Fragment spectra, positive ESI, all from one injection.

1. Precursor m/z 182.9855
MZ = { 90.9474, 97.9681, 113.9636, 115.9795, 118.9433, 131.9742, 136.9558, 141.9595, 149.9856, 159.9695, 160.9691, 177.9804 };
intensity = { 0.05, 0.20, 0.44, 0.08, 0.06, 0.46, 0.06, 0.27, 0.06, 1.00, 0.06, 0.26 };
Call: Likely inorganic or metal-containing ion. Estimated probability 0.80. RT = 663 s

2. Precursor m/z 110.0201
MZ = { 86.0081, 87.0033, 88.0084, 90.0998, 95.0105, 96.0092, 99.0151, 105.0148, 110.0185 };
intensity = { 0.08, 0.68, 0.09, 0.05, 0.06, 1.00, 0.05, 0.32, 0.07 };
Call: Probably not a sample metabolite as such: magnesium adduct ion, MgC2H4N3O+. A better scan would help confirm this. Estimated probability 0.90. RT = 681 s

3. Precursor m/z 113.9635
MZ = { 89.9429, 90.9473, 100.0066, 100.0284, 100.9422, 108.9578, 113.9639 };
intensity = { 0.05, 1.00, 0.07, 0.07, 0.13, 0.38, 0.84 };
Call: Likely inorganic or metal-containing ion. Estimated probability 0.80. RT = 664 s

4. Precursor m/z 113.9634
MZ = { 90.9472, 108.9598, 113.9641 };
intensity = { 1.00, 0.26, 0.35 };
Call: Probably not a sample metabolite as such: iron adduct ion, FeC2H4NO+. A better scan would help confirm this. Estimated probability 0.93. RT = 662 s

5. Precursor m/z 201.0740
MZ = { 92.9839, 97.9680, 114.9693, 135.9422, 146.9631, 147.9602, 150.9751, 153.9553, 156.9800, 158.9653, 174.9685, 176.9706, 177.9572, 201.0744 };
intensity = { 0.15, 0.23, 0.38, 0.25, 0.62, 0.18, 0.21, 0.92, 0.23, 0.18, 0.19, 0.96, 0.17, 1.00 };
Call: Likely inorganic or metal-containing ion. A better scan would help confirm this. Estimated probability 0.77. RT = 682 s

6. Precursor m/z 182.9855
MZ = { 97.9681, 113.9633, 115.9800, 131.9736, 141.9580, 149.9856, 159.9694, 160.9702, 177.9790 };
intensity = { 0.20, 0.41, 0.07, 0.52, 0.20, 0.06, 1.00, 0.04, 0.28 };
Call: Likely inorganic or metal-containing ion. Estimated probability 0.80. RT = 660 s

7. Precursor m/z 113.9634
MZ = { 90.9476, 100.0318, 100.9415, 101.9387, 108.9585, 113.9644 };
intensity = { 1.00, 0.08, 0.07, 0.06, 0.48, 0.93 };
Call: Likely inorganic or metal-containing ion. Estimated probability 0.80. RT = 663 s

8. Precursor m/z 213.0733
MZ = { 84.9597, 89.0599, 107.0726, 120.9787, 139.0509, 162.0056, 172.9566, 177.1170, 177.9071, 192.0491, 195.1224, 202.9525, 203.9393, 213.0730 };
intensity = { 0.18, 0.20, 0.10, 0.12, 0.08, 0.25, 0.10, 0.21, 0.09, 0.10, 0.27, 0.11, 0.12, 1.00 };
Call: By mass alone: 89.0599 C4H9O2+. Often a marker: 89.0599 (polyethylene glycol unit); isomers are possible. RT = 655 s

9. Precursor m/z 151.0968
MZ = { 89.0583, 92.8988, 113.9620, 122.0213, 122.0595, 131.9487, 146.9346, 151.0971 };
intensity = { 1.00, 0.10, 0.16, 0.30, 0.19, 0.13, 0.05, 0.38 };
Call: Ion formula C6H15O4+; adduct and structure open. A better scan would help confirm this. RT = 676 s

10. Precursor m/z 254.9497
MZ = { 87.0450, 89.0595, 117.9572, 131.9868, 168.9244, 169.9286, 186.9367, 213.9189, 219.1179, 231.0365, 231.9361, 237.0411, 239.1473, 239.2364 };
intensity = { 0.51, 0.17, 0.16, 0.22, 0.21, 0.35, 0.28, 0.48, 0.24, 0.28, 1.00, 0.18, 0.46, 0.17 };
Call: Tentative composition C7H6Cl3N2O2+. A better scan would help confirm this. Some main peaks are unassigned, so the spectrum may be mixed. RT = 665 s

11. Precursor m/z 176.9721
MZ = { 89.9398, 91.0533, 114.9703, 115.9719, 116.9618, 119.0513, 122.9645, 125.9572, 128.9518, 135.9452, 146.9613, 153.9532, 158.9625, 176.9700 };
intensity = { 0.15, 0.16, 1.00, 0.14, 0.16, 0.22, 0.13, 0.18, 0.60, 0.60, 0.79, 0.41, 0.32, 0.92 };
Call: Likely inorganic or metal-containing ion. Estimated probability 0.80. RT = 658 s

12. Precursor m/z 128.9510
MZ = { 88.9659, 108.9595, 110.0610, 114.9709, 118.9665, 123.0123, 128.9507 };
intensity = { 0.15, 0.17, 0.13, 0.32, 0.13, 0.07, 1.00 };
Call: Tentative composition C2H3Cl2O2+. A better scan would help confirm this. RT = 650 s

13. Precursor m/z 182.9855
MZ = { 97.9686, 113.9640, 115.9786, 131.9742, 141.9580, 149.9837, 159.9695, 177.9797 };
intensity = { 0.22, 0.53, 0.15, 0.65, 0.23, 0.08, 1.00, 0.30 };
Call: Likely inorganic or metal-containing ion. Estimated probability 0.80. RT = 661 s

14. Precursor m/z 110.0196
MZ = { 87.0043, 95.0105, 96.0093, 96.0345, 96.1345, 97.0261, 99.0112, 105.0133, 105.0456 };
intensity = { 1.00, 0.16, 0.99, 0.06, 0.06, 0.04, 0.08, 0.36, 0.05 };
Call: Probably not a sample metabolite as such: magnesium adduct ion, MgC2H4N3O+. A better scan would help confirm this. Estimated probability 0.89. RT = 658 s

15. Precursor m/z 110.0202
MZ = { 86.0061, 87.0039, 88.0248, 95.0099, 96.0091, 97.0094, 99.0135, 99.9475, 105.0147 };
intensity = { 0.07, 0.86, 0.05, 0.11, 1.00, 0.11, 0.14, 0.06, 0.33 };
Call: Probably not a sample metabolite as such: magnesium adduct ion, MgC2H4N3O+. A better scan would help confirm this. Estimated probability 0.90. RT = 670 s

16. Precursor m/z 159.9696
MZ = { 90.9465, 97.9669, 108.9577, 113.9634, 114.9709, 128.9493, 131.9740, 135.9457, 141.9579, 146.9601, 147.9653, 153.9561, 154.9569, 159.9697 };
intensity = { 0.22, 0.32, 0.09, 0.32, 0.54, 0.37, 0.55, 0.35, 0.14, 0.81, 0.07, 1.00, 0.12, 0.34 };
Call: Likely inorganic or metal-containing ion. Estimated probability 0.80. RT = 659 s

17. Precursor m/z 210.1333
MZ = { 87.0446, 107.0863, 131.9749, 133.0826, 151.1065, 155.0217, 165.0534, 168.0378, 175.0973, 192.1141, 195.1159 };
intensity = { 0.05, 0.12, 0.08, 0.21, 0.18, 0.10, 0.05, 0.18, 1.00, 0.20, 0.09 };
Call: Tentative composition C8H20NO5+. The call may need more than this one scan. RT = 681 s

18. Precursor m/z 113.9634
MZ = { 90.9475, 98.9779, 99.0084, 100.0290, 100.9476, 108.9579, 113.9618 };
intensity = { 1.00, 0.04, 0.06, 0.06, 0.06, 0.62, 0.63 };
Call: Likely inorganic or metal-containing ion. Estimated probability 0.80. RT = 661 s

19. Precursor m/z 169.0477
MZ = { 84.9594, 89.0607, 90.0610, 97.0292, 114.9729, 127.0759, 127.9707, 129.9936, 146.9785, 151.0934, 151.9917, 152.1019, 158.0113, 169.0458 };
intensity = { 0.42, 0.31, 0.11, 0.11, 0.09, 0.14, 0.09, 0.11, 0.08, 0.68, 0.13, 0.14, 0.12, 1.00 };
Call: By mass alone: 97.0292 C5H5O2+. RT = 667 s

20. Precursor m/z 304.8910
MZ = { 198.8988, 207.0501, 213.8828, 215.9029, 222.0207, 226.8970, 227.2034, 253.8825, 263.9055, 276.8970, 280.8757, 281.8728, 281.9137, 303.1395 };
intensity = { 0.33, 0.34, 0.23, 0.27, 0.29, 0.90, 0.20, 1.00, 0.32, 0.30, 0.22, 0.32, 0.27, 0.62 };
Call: Tentative composition C6H3BrNaO8+. Some main peaks are unassigned, so the spectrum may be mixed. RT = 651 s

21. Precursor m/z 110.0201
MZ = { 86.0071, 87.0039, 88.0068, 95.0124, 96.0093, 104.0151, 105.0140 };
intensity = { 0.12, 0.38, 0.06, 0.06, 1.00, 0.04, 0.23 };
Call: Probably not a sample metabolite as such: magnesium adduct ion, MgC2H4N3O+. A better scan would help confirm this. Estimated probability 0.90. RT = 666 s

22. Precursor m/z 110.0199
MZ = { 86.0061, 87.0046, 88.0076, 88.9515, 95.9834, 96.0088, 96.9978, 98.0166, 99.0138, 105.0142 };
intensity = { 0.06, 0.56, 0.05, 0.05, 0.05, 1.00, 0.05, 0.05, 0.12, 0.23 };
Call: Probably not a sample metabolite as such: magnesium adduct ion, MgC2H4N3O+. A better scan would help confirm this. Estimated probability 0.90. RT = 656 s

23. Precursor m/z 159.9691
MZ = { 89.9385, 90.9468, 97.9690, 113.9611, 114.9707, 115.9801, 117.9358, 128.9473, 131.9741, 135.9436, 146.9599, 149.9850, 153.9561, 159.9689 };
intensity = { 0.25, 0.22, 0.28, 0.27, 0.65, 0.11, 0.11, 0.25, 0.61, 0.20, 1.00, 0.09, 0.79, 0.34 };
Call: Likely inorganic or metal-containing ion. Estimated probability 0.80. RT = 660 s

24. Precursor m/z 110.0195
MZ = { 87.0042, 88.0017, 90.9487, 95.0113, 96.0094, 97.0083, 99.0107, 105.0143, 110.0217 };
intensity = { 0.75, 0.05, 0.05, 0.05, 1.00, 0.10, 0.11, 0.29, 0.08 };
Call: Probably not a sample metabolite as such: magnesium adduct ion, MgC2H4N3O+. A better scan would help confirm this. Estimated probability 0.89. RT = 654 s

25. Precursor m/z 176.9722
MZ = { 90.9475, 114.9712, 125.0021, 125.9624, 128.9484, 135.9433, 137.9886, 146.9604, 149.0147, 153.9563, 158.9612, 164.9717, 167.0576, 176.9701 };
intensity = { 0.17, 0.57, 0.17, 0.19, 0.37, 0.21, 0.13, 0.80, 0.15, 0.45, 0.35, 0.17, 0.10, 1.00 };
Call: Likely inorganic or metal-containing ion. Estimated probability 0.80. RT = 655 s

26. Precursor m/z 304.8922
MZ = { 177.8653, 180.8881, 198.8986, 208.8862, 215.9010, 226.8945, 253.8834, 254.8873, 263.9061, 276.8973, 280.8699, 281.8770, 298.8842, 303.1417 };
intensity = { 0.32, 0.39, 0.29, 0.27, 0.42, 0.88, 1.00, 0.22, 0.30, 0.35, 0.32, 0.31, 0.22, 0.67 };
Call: Likely inorganic or metal-containing ion. A better scan would help confirm this. Estimated probability 0.73. RT = 650 s

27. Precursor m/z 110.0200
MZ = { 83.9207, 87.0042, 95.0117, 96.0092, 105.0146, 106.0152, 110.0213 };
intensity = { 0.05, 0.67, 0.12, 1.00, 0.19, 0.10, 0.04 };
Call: Probably not a sample metabolite as such: magnesium adduct ion, MgC2H4N3O+. A better scan would help confirm this. Estimated probability 0.89. RT = 653 s

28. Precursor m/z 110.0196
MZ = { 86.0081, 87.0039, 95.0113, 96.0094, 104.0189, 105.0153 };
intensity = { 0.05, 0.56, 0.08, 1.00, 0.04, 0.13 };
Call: Probably not a sample metabolite as such: magnesium adduct ion, MgC2H4N3O+. A better scan would help confirm this. Estimated probability 0.90. RT = 660 s

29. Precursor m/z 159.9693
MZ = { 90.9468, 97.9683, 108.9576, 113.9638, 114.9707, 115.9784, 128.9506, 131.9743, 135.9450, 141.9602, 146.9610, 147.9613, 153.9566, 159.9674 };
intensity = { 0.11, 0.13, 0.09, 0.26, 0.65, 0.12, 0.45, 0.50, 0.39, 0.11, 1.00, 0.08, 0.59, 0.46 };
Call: Likely inorganic or metal-containing ion. Estimated probability 0.80. RT = 657 s

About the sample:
Instrument: maXis
Run details: run type: blank; method: RP C18 LC-MS/MS positive, maXis qTOF
Study: AMG 500 antibiotics 09222016
Tags: Fecal, American Gut, antibiotic
